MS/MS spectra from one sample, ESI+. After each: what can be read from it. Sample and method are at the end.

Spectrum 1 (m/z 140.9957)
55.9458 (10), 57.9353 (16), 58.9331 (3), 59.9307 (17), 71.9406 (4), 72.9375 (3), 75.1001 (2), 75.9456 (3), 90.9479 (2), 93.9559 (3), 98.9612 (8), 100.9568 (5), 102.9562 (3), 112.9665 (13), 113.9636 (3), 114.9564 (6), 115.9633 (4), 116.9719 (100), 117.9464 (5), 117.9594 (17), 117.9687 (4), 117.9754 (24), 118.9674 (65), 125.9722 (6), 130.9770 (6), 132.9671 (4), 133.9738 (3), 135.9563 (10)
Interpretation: Reads as inorganic or metal-containing ion. tR 12.0 min.

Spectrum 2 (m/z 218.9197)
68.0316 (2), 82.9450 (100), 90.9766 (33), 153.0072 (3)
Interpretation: Reads as inorganic or metal-containing ion. tR 11.8 min.

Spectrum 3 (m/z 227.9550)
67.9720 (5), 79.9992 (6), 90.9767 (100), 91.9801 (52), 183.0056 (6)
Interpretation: Reads as inorganic or metal-containing ion. tR 11.9 min.

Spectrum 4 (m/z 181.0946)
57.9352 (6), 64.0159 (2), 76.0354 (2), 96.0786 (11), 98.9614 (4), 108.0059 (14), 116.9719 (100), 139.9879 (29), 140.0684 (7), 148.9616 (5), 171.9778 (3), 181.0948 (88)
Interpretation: Best ion formula, uncertain: C7H14N2NaO2+. Some main peaks are unassigned, so the spectrum may be mixed. tR 11.9 min.

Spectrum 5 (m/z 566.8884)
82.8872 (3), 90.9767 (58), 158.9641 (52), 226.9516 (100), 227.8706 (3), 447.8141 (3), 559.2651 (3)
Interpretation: Reads as inorganic or metal-containing ion. tR 11.9 min.

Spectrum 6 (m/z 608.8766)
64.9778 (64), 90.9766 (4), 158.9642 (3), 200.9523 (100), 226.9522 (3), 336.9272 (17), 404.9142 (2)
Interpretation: Reads as inorganic or metal-containing ion. tR 11.8 min.

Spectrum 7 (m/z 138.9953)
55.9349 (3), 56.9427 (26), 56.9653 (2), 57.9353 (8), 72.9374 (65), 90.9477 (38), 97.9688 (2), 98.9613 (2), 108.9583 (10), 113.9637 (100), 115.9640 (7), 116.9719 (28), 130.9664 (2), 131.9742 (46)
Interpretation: Reads as inorganic or metal-containing ion. tR 12.0 min.

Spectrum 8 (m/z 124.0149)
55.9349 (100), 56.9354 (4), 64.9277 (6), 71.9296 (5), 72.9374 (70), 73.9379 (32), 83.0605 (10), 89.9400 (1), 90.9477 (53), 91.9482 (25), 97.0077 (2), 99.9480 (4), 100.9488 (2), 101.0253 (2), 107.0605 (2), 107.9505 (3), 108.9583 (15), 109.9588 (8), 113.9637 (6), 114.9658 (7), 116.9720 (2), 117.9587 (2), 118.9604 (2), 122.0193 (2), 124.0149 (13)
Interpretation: Reads as inorganic or metal-containing ion. A better scan would help confirm this. tR 11.9 min.

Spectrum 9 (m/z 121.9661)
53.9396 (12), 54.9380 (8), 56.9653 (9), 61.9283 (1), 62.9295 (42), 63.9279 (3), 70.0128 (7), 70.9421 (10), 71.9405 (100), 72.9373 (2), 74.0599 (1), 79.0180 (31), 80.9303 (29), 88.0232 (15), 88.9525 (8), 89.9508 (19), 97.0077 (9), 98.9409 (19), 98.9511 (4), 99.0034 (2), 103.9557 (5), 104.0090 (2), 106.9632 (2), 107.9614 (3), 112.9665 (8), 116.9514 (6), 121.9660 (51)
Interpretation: Reads as inorganic or metal-containing ion. tR 11.9 min.

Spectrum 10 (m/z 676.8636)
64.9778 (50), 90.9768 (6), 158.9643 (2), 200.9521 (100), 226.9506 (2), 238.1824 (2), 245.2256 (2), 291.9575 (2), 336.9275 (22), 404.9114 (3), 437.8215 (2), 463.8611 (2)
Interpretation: Reads as inorganic or metal-containing ion. tR 11.9 min.

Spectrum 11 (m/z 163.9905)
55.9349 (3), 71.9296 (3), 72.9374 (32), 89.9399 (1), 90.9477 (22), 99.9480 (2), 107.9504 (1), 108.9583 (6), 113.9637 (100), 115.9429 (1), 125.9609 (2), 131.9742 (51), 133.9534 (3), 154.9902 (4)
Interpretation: Reads as inorganic or metal-containing ion. tR 12.0 min.

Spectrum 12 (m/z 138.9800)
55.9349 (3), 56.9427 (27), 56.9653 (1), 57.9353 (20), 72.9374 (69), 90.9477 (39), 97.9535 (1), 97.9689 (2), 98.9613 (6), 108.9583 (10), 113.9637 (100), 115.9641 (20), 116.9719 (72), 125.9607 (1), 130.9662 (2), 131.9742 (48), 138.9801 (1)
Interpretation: Reads as inorganic or metal-containing ion. tR 12.0 min.

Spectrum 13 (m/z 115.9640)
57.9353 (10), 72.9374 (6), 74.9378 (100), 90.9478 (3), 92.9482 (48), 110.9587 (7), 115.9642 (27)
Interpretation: Reads as inorganic or metal-containing ion. tR 12.0 min.

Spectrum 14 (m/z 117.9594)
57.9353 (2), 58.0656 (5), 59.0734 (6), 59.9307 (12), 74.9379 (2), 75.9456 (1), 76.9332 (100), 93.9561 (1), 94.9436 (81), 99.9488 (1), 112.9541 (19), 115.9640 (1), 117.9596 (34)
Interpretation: Reads as inorganic or metal-containing ion. tR 12.0 min.

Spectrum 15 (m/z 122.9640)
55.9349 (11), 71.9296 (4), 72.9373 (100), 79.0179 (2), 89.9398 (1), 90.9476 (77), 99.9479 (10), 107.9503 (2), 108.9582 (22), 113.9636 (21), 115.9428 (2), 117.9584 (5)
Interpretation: Reads as inorganic or metal-containing ion. tR 12.0 min.

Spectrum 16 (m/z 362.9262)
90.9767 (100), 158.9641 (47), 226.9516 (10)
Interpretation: Reads as salt cluster ion (C5H5O10Na6+). tR 11.9 min.

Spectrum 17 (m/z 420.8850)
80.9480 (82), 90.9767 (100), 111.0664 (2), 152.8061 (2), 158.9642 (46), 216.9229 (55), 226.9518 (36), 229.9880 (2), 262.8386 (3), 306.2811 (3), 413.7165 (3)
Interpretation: Reads as inorganic or metal-containing ion. tR 11.8 min.

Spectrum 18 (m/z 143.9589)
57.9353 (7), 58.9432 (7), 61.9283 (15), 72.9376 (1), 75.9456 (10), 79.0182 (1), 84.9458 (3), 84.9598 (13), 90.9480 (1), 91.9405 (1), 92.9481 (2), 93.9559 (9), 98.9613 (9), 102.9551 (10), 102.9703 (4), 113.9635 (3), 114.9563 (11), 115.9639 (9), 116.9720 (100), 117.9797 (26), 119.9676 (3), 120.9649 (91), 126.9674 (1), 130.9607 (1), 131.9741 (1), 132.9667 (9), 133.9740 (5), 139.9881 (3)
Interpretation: Reads as inorganic or metal-containing ion. tR 12.0 min.

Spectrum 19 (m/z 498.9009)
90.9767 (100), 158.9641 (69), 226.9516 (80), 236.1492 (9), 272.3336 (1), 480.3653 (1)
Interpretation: Reads as salt cluster ion (C7H3O10F6Na6+). tR 11.8 min.

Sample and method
Source given for the study: environmental samples
Mass spectrometer: Q Exactive
Sample: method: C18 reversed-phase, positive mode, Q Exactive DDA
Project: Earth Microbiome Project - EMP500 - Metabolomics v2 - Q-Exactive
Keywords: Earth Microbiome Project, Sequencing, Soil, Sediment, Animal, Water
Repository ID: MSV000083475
